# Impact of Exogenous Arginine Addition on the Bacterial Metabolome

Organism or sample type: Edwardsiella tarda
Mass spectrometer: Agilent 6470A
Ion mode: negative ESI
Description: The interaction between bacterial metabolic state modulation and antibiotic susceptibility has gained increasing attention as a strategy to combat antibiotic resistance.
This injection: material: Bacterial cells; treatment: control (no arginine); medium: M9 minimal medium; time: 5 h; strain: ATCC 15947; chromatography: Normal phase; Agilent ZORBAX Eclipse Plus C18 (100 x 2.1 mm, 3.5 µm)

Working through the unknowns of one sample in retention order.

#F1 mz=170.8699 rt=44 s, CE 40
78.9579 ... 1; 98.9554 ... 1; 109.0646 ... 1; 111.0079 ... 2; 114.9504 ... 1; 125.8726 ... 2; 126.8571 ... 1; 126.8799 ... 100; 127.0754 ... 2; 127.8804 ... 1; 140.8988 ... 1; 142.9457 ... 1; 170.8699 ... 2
Reads as inorganic or metal-containing ion.

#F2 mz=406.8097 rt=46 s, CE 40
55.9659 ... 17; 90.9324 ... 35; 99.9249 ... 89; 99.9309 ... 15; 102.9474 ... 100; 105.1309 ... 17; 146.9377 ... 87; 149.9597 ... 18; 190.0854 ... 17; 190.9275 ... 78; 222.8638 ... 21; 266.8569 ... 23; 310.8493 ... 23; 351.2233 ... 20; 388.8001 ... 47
Reads as inorganic or metal-containing ion. The spectrum may be mixed.

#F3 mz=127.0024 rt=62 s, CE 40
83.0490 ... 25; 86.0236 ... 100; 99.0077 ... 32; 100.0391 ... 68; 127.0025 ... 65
Best ion formula, uncertain: C5H3O4-. The spectrum may be mixed.

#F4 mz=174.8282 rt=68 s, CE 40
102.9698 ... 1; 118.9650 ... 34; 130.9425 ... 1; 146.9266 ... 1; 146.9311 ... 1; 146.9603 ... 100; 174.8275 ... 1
Reads as inorganic or metal-containing ion. The spectrum may be mixed.

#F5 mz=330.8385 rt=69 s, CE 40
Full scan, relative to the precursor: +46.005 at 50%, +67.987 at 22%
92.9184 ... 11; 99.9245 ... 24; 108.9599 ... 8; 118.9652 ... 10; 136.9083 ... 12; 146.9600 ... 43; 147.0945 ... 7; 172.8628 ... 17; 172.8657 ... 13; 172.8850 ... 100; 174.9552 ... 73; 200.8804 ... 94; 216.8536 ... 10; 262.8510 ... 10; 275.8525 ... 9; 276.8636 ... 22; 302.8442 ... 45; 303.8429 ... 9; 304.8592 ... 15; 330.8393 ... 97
Reads as inorganic or metal-containing ion.

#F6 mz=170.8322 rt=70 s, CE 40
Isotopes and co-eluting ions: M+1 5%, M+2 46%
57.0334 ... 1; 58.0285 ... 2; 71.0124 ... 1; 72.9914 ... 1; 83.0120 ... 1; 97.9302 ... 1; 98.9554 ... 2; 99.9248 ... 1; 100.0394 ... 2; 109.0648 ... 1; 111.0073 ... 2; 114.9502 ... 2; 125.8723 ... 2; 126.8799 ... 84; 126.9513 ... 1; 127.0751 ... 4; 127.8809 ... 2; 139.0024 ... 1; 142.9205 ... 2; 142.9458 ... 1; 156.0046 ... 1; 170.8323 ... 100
Reads as inorganic or metal-containing ion.

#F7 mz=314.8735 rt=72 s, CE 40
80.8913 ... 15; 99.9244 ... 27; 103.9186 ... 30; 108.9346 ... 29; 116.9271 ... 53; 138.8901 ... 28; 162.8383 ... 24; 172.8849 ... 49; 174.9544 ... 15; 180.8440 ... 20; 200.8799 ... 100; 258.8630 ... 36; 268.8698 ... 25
Reads as inorganic or metal-containing ion. The spectrum may be mixed.

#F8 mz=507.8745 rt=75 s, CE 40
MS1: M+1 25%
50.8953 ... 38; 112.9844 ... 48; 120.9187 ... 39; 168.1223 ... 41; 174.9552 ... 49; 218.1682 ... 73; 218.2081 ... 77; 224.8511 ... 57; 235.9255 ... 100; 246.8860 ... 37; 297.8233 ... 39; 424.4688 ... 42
Reads as inorganic or metal-containing ion.

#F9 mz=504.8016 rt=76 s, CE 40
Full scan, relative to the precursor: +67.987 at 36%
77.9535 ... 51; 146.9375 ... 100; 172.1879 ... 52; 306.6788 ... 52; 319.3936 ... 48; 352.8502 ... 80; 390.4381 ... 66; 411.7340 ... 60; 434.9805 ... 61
Reads as inorganic or metal-containing ion.

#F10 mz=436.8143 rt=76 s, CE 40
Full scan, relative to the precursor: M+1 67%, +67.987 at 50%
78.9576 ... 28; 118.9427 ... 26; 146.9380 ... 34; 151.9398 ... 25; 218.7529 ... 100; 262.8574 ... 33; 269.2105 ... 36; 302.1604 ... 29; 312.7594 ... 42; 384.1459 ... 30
Reads as inorganic or metal-containing ion.

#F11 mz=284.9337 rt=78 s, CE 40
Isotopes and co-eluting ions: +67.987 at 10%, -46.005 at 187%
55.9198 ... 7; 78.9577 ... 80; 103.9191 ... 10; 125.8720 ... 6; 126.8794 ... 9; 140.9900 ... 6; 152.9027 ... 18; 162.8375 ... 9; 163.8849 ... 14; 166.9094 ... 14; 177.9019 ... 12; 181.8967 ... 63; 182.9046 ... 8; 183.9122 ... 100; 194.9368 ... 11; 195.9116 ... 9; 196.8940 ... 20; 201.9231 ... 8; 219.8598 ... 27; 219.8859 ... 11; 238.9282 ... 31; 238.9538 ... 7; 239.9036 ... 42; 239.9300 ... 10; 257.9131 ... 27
Reads as inorganic or metal-containing ion.

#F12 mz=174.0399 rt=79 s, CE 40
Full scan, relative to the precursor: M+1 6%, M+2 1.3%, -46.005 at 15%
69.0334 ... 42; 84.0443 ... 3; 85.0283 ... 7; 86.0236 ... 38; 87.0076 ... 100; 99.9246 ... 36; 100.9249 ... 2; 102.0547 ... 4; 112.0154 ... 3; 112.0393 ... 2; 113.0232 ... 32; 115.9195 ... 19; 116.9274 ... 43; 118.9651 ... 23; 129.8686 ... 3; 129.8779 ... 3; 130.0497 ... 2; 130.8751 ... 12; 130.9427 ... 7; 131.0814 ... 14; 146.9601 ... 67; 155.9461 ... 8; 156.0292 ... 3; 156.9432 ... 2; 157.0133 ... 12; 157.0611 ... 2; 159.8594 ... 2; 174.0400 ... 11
Best ion formula, uncertain: C6H8NO5-.
Peaks:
m/z 69.0334 C4H5O-
m/z 85.0283 C4H5O2-
m/z 86.0236 C3H4NO2-
m/z 87.0076 C3H3O3-
m/z 113.0232 C5H5O3-
m/z 157.0133 C6H5O5-
m/z 174.0400 C6H8NO5- (precursor)

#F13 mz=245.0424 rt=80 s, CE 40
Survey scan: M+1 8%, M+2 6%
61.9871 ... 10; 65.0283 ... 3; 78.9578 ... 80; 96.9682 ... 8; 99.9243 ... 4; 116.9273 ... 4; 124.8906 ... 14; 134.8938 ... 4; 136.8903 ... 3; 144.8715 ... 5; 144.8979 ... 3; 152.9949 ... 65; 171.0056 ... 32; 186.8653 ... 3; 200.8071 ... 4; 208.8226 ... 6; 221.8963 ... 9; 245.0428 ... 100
Best ion formula, uncertain: C6H14O8P-. This ion alone may not settle the call.
Peaks:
m/z 78.9578 O3P-
m/z 96.9682 H2O4P-
m/z 152.9949 C3H6O5P-
m/z 171.0056 C3H8O6P-
m/z 245.0428 C6H14O8P- (precursor)

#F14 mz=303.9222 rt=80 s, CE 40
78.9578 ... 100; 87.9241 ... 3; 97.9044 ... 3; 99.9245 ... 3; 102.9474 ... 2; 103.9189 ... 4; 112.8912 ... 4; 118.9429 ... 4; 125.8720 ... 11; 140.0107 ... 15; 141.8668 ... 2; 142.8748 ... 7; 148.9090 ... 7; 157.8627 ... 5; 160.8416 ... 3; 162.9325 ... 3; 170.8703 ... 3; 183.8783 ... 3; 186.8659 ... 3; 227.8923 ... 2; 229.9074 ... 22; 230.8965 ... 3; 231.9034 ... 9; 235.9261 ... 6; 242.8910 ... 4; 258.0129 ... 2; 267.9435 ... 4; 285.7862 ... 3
Reads as inorganic or metal-containing ion. The spectrum may be mixed.

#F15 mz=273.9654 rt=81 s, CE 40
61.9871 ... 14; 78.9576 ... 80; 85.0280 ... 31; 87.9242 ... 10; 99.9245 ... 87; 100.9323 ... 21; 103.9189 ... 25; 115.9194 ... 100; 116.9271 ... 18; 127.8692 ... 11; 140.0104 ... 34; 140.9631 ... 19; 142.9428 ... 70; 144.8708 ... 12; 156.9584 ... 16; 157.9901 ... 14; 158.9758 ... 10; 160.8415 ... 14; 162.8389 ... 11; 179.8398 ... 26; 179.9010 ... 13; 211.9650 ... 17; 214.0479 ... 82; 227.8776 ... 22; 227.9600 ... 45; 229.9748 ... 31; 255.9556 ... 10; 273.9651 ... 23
Reads as inorganic or metal-containing ion.

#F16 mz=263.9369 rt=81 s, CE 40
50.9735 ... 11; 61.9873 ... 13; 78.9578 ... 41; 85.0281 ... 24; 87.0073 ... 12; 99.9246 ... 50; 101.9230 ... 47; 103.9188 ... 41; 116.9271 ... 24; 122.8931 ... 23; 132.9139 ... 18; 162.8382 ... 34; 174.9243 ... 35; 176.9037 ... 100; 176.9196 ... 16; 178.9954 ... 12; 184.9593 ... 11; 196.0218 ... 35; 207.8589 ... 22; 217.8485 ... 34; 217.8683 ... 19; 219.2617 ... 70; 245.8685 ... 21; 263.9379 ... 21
Reads as inorganic or metal-containing ion. The spectrum may be mixed.

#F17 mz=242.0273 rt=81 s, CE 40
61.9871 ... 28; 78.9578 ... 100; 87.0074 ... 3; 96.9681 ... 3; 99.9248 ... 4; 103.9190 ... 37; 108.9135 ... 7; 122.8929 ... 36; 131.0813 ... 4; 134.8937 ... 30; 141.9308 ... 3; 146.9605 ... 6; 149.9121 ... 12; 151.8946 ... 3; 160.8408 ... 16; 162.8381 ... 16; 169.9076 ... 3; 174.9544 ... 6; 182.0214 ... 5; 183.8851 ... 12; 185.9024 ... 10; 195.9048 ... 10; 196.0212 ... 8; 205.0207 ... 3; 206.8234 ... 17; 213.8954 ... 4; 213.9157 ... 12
Reads as inorganic or metal-containing ion. The spectrum may be mixed.

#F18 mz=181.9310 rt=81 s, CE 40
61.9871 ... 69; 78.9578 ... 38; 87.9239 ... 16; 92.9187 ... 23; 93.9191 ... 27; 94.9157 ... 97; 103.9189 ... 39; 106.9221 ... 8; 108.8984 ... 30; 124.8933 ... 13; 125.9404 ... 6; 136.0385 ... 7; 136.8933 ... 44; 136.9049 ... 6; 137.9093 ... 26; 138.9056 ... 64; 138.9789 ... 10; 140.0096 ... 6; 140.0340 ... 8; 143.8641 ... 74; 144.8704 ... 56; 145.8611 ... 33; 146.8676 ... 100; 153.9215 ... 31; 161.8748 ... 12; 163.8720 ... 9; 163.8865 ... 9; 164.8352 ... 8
Reads as inorganic or metal-containing ion. The spectrum may be mixed.

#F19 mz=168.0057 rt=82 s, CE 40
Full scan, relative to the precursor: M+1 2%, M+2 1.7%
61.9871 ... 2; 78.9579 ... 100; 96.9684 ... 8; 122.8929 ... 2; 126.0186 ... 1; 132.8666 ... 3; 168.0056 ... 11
Ranked ion formulas (unconfirmed): C3H7NO5P- (score 0.63, explains 77%). The first would be C3H8NO5P as [M-H]-. Assuming C3H7NO5P-: main product ions: 96.9684 H2O4P-, 78.9579 O3P-. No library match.
